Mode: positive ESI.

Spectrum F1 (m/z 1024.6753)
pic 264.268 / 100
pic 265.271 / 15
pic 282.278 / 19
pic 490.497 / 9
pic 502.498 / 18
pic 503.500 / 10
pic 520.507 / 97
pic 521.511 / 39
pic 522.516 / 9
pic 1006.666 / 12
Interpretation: Tentatively iGb3Cer d18:1/16:0, CCCCCCCCCCCCCC=CC(O)C(COC1OC(CO)C(OC2OC(CO)C(O)C(OC3OC(CO)C(O)C(O)C3O)C2O)C(O)C1O)NC(=O)CCCCCCCCCCCCCCC or a related isomer (C52H97NO18, [M+H]+). Some main peaks are unassigned, so the spectrum may be mixed. tR 616 s.

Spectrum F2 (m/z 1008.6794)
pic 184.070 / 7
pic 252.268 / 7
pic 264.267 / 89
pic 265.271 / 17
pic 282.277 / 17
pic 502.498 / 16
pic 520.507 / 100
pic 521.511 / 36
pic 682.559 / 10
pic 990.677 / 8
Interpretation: The ion is C52H98NO17+. Some main peaks are unassigned, so the spectrum may be mixed. tR 616 s.

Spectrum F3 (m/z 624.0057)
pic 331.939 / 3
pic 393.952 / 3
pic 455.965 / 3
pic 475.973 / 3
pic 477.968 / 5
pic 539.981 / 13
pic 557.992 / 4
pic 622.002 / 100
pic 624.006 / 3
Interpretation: Likely inorganic or metal-containing ion. tR 621 s.

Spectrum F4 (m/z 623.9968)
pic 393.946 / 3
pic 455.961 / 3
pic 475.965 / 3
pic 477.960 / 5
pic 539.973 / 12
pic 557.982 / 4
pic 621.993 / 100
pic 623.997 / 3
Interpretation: Likely inorganic or metal-containing ion. tR 622 s.

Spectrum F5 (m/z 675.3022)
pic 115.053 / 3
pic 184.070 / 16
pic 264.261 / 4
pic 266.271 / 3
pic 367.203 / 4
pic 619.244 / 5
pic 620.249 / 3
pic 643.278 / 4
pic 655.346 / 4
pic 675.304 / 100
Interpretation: Precursor loses CH4O to 643.278. Fragments with one fitting formula: 115.053 C9H7+. Formula: undetermined. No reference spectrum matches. tR 625 s.

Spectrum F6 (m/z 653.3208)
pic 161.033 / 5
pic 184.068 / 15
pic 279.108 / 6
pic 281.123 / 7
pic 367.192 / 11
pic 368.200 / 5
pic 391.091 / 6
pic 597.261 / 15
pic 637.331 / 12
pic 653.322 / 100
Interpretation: Formula: undetermined. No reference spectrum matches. tR 626 s.

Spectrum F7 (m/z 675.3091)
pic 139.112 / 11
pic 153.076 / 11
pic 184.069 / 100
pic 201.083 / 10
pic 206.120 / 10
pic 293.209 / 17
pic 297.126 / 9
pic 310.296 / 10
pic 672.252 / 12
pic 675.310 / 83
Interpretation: Fragments with one fitting formula: 139.112 C9H15O+. Formula: undetermined. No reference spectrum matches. tR 627 s.

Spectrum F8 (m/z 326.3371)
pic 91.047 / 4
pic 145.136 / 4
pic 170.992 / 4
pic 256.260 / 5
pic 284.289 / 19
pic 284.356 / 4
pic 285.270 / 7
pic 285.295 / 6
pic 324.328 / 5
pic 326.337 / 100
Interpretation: Precursor loses C3H6 to 284.289. Formula: undetermined. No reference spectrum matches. tR 632 s.

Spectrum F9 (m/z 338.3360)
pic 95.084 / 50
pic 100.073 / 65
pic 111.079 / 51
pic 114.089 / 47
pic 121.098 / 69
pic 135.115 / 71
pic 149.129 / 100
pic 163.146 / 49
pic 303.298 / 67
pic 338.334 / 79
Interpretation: Precursor loses H2O + NH3 to 303.298. Formula: undetermined. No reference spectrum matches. tR 633 s.

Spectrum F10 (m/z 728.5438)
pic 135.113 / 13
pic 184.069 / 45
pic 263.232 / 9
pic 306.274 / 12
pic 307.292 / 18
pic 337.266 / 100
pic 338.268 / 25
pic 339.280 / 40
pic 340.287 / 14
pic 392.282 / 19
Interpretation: Formula: undetermined. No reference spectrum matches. tR 635 s.

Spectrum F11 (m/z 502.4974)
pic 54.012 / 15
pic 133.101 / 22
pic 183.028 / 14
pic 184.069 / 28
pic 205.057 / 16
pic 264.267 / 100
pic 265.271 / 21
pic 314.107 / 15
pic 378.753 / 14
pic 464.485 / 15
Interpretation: Ion formula probably C34H64NO+. Some main peaks are unassigned, so the spectrum may be mixed. tR 648 s.

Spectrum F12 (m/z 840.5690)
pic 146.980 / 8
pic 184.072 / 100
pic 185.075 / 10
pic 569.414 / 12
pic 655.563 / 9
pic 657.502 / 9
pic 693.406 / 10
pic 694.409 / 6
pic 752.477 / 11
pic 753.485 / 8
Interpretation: Tentatively the lipid PS 40:4 (C46H82NO10P, [M+H]+). tR 664 s.
Annotated peaks: 655.563 C43H75O4+; 752.477 C41H71NO9P+ (C5H12O lost)

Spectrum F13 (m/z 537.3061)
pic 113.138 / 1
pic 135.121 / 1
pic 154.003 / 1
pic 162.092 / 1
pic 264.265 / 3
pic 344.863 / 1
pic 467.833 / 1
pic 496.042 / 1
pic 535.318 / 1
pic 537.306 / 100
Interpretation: Ion formula probably C31H47NaO4P+. This ion alone may not settle the call. tR 665 s.

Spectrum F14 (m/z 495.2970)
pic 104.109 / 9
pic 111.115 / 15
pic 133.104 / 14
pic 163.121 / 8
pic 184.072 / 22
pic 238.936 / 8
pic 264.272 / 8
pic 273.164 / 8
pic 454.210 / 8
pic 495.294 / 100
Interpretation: Fragments with one fitting formula: 111.115 C8H15+. Formula: undetermined. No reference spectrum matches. tR 685 s.

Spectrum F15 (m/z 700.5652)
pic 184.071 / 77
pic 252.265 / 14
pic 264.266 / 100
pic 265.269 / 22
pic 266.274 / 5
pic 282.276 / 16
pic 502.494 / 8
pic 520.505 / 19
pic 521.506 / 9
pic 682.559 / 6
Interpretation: Precursor loses C6H12O6 to 520.505. Formula: undetermined. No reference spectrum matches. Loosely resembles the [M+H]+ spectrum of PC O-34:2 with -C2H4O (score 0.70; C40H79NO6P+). tR 686 s.

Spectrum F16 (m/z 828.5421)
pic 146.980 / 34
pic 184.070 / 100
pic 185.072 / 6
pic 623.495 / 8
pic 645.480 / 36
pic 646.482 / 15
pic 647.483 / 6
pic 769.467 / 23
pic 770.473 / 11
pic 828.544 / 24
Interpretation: Ion formula probably C46H80NNaO8P+. Likely class: Glycerophospholipids. tR 698 s.
Annotated peaks: 146.980 C2H5NaO4P+; 828.544 C46H80NNaO8P+ (precursor)

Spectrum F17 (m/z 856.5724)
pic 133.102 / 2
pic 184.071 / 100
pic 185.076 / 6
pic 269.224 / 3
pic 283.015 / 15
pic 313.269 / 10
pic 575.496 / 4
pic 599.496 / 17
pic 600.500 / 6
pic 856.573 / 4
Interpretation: Ion formula probably C46H83NO11P+. tR 699 s.

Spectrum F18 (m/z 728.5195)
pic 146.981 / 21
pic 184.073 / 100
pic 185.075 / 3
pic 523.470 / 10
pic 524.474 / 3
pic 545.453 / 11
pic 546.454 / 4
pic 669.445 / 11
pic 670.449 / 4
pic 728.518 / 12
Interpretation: Ion formula probably C38H76NNaO8P+. Likely class: Glycerophospholipids. tR 709 s.
Annotated peaks: 146.981 C2H5NaO4P+; 669.445 C35H67NaO8P+ (C3H9N lost); 728.518 C38H76NNaO8P+ (precursor)

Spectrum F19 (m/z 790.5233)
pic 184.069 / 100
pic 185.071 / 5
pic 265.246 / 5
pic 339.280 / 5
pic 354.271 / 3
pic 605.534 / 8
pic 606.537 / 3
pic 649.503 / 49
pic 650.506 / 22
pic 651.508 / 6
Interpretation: Ion formula probably C41H77NO11P+. tR 724 s.

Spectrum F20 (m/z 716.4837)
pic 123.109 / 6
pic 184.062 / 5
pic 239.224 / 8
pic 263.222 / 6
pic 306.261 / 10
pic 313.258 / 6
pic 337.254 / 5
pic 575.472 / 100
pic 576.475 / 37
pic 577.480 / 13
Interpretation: Ion formula probably C38H71NO9P+. tR 727 s.

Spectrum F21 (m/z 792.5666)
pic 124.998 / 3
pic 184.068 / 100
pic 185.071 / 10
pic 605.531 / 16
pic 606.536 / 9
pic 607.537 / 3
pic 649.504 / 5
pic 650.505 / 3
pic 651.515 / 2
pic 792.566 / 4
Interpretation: Ion formula probably C42H83NO10P+. Some main peaks are unassigned, so the spectrum may be mixed. tR 730 s.

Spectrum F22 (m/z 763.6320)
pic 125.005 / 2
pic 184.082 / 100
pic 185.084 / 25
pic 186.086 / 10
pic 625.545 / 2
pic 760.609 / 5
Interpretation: Ion formula probably C42H88N2O7P+. tR 733 s.

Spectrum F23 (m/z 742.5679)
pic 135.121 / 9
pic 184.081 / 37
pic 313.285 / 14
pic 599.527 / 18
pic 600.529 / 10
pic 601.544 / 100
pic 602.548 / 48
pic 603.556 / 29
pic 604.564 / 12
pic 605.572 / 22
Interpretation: Likely formula C42H80NO7P ([M+H]+, ion C42H81NO7P+). This scan alone may not settle the call. tR 734 s.
Annotated peaks: 604.564 C39H74NO3+

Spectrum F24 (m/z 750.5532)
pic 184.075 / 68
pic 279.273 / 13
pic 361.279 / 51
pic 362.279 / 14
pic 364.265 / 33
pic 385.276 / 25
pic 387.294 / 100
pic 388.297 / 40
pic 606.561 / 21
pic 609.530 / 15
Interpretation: Precursor loses C2H8NO4P to 609.530. Formula: undetermined. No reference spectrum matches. tR 743 s.

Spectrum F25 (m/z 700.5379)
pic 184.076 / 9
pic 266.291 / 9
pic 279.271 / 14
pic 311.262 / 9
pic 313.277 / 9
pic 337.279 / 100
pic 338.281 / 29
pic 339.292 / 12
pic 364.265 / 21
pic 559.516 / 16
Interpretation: Precursor loses C2H8NO4P to 559.516. Formula: undetermined. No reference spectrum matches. tR 749 s.

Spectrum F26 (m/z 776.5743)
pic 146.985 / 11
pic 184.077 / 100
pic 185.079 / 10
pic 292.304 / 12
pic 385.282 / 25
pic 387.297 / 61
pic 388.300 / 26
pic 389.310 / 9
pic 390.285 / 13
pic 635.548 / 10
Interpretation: Ion formula probably C42H83NO9P+. This scan alone may not settle the call. tR 751 s.
Annotated peaks: 146.985 C4H4O4P+; 385.282 C22H42O3P+; 390.285 C20H40NO6+

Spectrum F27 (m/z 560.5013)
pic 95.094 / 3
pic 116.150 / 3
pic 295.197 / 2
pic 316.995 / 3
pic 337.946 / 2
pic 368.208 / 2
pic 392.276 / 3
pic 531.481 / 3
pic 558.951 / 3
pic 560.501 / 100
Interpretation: The ion is C34H67NNaO3+. This ion alone may not settle the call. tR 768 s.

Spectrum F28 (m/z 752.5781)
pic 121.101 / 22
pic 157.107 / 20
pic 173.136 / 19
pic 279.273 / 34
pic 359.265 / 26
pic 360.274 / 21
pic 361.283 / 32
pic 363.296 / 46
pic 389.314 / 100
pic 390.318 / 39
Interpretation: Fragments with one fitting formula: 121.101 C9H13+. Formula: undetermined. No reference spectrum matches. tR 777 s.

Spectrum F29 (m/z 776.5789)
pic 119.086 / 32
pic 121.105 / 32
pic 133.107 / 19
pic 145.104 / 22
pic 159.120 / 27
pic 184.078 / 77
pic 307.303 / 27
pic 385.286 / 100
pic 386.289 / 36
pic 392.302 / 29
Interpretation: Formula: undetermined. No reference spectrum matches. tR 779 s.

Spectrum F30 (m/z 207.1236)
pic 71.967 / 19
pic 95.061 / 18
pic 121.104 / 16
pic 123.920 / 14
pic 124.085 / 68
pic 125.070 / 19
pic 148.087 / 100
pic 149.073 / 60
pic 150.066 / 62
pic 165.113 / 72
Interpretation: Ion formula probably C10H15N4O+. tR 971 s.

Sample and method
Organism: Homo sapiens
MS platform: maXis
Study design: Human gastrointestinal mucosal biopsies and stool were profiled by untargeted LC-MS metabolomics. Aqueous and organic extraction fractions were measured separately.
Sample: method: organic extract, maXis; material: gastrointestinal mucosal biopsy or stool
Title: Human dataset
Keywords: Human, Gastrointestinal tract
